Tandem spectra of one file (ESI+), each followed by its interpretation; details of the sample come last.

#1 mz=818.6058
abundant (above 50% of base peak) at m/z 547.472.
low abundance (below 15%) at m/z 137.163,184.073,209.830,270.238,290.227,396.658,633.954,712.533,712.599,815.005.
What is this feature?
Tentatively the lipid PC O-40:7 (C48H84NO7P, [M+H]+). (p = 0.63). Observed at 24.1 min.

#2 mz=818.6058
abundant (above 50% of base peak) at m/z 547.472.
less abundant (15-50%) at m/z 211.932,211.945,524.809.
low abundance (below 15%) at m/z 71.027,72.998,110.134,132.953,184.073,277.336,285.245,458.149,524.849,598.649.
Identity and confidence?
Likely the lipid PC O-40:7 (C48H84NO7P, [M+H]+). (p = 0.74). Observed at 23.9 min.

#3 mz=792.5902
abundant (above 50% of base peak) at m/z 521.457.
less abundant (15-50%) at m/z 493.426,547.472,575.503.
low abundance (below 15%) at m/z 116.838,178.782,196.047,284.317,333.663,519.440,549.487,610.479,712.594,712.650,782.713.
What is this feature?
Best ion formula, uncertain: C46H83NO7P+. This ion alone may not settle the call. (p = 0.73). Observed at 23.3 min.

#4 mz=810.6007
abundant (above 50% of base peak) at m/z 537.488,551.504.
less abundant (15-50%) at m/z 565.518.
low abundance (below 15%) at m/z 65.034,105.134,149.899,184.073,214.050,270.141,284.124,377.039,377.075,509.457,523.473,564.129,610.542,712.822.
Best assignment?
C46H85NO8P+; most likely C46H84NO8P as [M+H]+. No structure assigned. (p = 0.73). Observed at 23.4 min.

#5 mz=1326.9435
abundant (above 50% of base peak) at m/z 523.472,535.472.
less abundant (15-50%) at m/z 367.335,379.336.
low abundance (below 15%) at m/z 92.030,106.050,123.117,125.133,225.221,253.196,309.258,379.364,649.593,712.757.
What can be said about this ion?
Best ion formula, uncertain: C70H138NO17P2+. Much of the strong signal is not assigned to this ion. Observed at 23.6 min.

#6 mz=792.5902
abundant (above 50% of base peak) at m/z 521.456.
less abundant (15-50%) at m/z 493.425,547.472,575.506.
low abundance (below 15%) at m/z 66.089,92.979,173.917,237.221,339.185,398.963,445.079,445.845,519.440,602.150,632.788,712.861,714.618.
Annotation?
Tentatively the lipid PC 38:4 (C46H84NO8P, [M+H-H2O]+). This scan alone may not settle the call. (p = 0.69). Observed at 23.6 min.

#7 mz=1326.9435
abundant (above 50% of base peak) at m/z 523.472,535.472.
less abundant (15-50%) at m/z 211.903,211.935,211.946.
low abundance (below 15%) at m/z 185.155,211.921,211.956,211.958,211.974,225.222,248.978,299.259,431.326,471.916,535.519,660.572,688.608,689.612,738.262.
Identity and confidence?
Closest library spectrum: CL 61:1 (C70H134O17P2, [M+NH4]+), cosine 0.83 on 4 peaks; too weak to name it. Observed at 23.8 min.

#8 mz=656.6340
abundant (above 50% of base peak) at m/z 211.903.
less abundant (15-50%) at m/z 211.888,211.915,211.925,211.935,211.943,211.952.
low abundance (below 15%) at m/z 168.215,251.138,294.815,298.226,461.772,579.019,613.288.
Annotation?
Likely inorganic or metal-containing ion. This scan alone may not settle the call. (p = 0.78). Observed at 23.6 min.

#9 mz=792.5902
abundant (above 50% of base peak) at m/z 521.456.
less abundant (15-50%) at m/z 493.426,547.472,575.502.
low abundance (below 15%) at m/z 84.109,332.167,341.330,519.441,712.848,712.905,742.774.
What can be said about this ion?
Tentatively the lipid PC 38:4 (C46H84NO8P, [M+H-H2O]+). This scan alone may not settle the call. (p = 0.69). Observed at 23.4 min.

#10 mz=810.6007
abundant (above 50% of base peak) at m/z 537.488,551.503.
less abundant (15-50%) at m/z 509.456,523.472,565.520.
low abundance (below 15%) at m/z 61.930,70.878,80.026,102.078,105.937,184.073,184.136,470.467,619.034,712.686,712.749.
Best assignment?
C46H85NO8P+; most likely C46H84NO8P as [M+H]+. No structure assigned. (p = 0.75). Observed at 23.3 min.

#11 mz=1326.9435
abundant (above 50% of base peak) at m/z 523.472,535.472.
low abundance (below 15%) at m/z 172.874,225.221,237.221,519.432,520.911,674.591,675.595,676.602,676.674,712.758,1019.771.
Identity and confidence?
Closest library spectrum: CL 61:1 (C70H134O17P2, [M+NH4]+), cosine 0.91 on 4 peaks; too weak to name it. Observed at 23.9 min.

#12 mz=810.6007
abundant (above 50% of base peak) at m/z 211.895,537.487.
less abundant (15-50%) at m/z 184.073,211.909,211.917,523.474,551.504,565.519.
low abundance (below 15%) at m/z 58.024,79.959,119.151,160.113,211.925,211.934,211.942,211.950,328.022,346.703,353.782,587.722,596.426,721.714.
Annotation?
Likely the lipid PC 38:4 (C46H84NO8P, [M+H]+). This scan alone may not settle the call. (p = 0.75). Observed at 23.2 min.

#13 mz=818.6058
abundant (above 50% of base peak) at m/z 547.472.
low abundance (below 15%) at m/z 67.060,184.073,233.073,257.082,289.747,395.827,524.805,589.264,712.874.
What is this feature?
Likely the lipid PC O-40:7 (C48H84NO7P, [M+H]+). This scan alone may not settle the call. (p = 0.70). Observed at 24.1 min.

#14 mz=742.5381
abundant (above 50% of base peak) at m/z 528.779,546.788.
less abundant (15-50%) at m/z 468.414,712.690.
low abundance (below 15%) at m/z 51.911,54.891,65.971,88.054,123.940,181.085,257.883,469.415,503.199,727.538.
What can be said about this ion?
Best ion formula, uncertain: C41H77NO8P+. This scan alone may not settle the call. Much of the strong signal is not assigned to this ion. Observed at 23.3 min.

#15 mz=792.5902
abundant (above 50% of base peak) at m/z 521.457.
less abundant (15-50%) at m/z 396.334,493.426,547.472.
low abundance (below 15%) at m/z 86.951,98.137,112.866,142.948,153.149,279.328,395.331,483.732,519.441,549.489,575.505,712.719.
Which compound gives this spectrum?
Tentatively the lipid PC 38:4 (C46H84NO8P, [M+H-H2O]+). This scan alone may not settle the call. (p = 0.69). Observed at 23.5 min.

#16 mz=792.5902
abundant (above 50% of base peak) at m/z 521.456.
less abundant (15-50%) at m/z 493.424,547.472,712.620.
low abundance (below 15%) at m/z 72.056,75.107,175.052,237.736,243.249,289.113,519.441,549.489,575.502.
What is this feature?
Tentatively the lipid PC 38:4 (C46H84NO8P, [M+H-H2O]+). This scan alone may not settle the call. (p = 0.69). Observed at 23.4 min.

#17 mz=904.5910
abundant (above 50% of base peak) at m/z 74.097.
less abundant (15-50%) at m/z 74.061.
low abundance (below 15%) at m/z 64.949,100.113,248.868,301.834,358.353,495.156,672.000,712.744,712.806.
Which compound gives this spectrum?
Best ion formula, uncertain: C47H87NO13P+. (p = 0.55). Observed at 23.2 min.

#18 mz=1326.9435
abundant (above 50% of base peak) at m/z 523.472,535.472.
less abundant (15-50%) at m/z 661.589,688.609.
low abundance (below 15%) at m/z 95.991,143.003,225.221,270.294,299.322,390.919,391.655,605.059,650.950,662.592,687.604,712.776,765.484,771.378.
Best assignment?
Best ion formula, uncertain: C70H138NO17P2+. Much of the strong signal is not assigned to this ion. Observed at 24.1 min.

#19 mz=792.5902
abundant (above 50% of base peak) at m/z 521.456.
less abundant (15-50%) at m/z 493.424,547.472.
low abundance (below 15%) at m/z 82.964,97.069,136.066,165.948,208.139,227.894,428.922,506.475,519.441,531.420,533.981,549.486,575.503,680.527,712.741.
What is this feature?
Best ion formula, uncertain: C46H83NO7P+. This ion alone may not settle the call. (p = 0.73). Observed at 23.3 min.

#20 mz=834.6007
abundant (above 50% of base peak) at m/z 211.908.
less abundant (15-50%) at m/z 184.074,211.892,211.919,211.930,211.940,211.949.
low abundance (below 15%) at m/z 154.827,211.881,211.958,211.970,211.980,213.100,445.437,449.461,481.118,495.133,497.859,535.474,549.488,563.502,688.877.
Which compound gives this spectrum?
Best ion formula, uncertain: C48H85NO8P+. This scan alone may not settle the call. Much of the strong signal is not assigned to this ion. Observed at 23.3 min.

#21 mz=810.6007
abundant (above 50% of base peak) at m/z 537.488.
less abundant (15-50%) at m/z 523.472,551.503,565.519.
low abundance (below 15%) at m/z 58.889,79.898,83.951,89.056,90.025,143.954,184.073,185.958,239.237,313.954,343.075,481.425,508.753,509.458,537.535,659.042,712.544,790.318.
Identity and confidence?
Best ion formula, uncertain: C46H85NO8P+. (p = 0.75). Observed at 23.3 min.

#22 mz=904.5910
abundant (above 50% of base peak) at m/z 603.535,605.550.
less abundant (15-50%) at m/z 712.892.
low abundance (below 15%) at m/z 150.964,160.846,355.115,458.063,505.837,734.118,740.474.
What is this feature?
Tentatively the lipid PI 38:4 (C47H83O13P, [M+NH4]+). (p = 0.52). Observed at 24.0 min.

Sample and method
Species: Saccharomyces cerevisiae
MS platform: Q Exactive
Material: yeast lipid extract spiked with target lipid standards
Method: LC-MS PRM, Q Exactive HF, C18 reverse phase
Dataset: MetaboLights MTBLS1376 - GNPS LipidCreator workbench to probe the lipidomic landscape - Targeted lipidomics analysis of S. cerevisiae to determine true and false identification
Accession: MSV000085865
